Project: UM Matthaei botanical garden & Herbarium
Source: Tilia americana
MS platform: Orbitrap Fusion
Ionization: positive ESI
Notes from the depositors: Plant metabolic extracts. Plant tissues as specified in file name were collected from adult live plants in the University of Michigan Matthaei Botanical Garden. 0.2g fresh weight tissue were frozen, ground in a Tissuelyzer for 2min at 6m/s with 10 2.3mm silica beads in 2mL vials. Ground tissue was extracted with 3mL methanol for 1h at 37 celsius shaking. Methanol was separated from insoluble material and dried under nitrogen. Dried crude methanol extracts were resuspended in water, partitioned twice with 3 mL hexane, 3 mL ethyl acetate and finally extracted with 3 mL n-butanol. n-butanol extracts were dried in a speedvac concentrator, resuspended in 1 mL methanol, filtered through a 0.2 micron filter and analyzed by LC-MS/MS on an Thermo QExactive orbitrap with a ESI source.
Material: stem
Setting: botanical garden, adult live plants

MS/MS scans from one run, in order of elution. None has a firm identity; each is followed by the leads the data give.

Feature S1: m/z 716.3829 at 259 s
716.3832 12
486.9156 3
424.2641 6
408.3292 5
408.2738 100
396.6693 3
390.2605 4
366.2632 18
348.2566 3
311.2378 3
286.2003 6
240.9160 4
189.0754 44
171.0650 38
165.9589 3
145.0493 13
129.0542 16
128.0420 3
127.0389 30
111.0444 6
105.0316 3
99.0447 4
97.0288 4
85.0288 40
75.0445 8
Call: Ion formula probably C35H58NO14+. Confidence 0.58.
Fragment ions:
  75.0445 = C3H7O2+
  85.0288 = C4H5O2+
  97.0288 = C5H5O2+
  111.0444 = C6H7O2+
  127.0389 = C6H7O3+
  129.0542 = C6H9O3+
  145.0493 = C6H9O4+
  171.0650 = C8H11O4+
  189.0754 = C8H13O5+
  286.2003 = C15H28NO4+
  366.2632 = C21H36NO4+
  408.2738 = C23H38NO5+
  716.3832 = C35H58NO14+ (precursor)

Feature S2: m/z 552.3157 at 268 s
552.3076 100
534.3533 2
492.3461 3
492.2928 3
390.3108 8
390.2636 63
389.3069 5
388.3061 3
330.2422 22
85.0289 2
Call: Ranked ion formulas (unconfirmed): C29H46NO9+ (79% of fragment height). Mass differences fit C6H10O5 to 390.2636.

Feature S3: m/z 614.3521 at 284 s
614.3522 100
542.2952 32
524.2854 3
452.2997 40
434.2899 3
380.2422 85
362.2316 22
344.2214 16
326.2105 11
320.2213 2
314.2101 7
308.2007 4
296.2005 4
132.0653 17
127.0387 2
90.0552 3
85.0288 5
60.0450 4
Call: Ranked ion formulas (unconfirmed): C31H52NO11+ (100% of fragment height). Assuming C31H52NO11+: main product ions: 542.2952 C27H44NO10+, 452.2997 C25H42NO6+, 380.2422 C21H34NO5+, 362.2316 C21H32NO4+, 344.2214 C21H30NO3+, 326.2105 C21H28NO2+, 314.2101 C20H28NO2+, 308.2007 C21H26NO+, 296.2005 C20H26NO+, 132.0653 C5H10NO3+, 85.0288 C4H5O2+, 60.0450 C2H6NO+. Mass differences fit C6H10O5 to 452.2997.

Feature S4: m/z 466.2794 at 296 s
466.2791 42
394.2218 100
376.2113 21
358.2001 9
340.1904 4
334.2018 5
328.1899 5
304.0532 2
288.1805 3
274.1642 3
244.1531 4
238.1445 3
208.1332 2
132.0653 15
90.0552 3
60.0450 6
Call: Fragments with one fitting formula: 132.0653 C5H10NO3+, 60.0450 C2H6NO+.

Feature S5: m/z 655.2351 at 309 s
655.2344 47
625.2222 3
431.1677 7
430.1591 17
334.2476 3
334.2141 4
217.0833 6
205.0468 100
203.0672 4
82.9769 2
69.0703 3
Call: Ion formula probably C32H40NaO13+. Confidence 0.61.
Fragment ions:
  205.0468 = C9H10NaO4+
  217.0833 = C11H14NaO3+
  430.1591 = C21H27NaO8+•
  655.2344 = C32H40NaO13+ (precursor)

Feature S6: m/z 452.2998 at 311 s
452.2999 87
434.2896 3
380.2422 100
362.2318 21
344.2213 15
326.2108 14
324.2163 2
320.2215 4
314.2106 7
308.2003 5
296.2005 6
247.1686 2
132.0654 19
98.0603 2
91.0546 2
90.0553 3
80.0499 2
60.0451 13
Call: Fragments with one fitting formula: 132.0654 C5H10NO3+, 60.0451 C2H6NO+.

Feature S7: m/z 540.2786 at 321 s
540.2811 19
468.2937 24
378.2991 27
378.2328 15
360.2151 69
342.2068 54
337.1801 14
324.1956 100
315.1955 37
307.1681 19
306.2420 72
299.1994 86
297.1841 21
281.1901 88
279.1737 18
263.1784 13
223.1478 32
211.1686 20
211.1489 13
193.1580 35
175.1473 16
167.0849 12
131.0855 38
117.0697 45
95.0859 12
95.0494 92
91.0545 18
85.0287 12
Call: Ranked ion formulas (unconfirmed): C31H42NO5S+ (100% of fragment height). Top candidate: [M+H]+ of C31H41NO5S. Assuming C31H42NO5S+: fragments: 468.2937 C29H42NO2S+, 360.2151 C21H30NO4+, 342.2068 C21H28NO3+, 337.1801 C22H25O3+, 324.1956 C21H26NO2+, 315.1955 C20H27O3+, 307.1681 C21H23O2+, 306.2420 C19H32NO2+, 299.1994 C20H27O2+, 297.1841 C20H25O2+, 281.1901 C20H25O+, 279.1737 C20H23O+, 263.1784 C20H23+, 223.1478 C17H19+, 211.1686 C13H23O2+, 211.1489 C16H19+, 193.1580 C13H21O+, 175.1473 C13H19+, 167.0849 C13H11+, 131.0855 C10H11+, 117.0697 C9H9+, 95.0859 C7H11+, 95.0494 C6H7O+, 91.0545 C7H7+, 85.0287 C4H5O2+.

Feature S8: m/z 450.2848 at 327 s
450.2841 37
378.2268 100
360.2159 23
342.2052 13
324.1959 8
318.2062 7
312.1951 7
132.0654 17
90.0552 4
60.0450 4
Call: Ion formula probably C25H40NO6+. Confidence 0.59.
Fragment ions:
  60.0450 = C2H6NO+
  132.0654 = C5H10NO3+
  318.2062 = C19H28NO3+
  342.2052 = C18H30O6+•
  360.2159 = C21H30NO4+ (C4H10O2 lost)
  378.2268 = C21H32NO5+ (C4H8O lost)
  450.2841 = C25H40NO6+ (precursor)

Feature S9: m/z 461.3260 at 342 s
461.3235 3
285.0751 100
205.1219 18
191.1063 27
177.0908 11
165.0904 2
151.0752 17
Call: Composition C28H45O5+; not identified further. This scan alone may not settle the call. Some main peaks are unassigned, so the spectrum may be mixed.

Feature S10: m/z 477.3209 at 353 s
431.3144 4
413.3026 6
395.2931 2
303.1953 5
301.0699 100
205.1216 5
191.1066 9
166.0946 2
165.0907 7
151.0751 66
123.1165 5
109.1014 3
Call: Composition C28H45O6+; not identified further. Some main peaks are unassigned, so the spectrum may be mixed.

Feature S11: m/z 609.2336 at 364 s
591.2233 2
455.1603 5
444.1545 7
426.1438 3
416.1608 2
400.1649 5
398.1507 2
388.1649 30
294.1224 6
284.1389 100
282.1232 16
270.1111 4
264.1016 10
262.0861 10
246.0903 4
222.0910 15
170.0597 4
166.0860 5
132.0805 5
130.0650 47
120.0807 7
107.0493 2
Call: Ranked ion formulas (unconfirmed): C34H33N4O7+ (100% of fragment height). Fragments with one fitting formula: 132.0805 C9H10N+, 130.0650 C9H8N+, 120.0807 C8H10N+. Possible markers: 130.0650 (indole methylene).

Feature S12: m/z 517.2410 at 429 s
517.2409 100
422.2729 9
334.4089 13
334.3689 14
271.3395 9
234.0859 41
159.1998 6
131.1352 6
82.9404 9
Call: Composition C26H38NaO9+; not identified further. Another ion of the same compound would help confirm this.

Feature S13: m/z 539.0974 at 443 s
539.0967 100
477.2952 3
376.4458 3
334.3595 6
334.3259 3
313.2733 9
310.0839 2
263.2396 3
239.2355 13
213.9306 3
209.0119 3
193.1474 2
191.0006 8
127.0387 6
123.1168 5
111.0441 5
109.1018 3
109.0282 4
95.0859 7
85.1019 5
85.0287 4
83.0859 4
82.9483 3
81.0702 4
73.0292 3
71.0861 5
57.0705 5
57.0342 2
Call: Fragments with one fitting formula: 123.1168 C9H15+, 111.0441 C6H7O2+, 109.1018 C8H13+, 95.0859 C7H11+, 85.1019 C6H13+, 85.0287 C4H5O2+, 83.0859 C6H11+, 81.0702 C6H9+, 71.0861 C5H11+, 57.0705 C4H9+, 57.0342 C3H5O+.

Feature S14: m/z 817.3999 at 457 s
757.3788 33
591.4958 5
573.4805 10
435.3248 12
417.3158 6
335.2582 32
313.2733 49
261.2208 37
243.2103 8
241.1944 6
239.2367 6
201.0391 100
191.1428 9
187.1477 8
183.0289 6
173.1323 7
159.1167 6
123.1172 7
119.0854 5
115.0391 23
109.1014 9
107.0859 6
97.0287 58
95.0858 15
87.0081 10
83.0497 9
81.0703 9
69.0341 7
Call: Mass differences fit C2H4O2 to 757.3788. Fragments with one fitting formula: 173.1323 C13H17+, 159.1167 C12H15+, 123.1172 C9H15+, 119.0854 C9H11+, 115.0391 C5H7O3+, 109.1014 C8H13+, 107.0859 C8H11+, 97.0287 C5H5O2+, 95.0858 C7H11+, 87.0081 C3H3O3+, 83.0497 C5H7O+, 81.0703 C6H9+, 69.0341 C4H5O+.

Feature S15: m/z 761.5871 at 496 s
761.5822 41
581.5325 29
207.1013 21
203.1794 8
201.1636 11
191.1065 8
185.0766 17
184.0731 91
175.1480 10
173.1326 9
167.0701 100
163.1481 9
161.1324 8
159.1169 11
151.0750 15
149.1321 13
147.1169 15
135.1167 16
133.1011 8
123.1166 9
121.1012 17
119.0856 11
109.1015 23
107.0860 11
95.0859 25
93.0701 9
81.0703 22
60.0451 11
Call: Tentatively the lipid PC 34:1 (C42H82NO8P, [M+H]+). What was isolated is the M+1 isotope of that ion. Confidence 0.65.
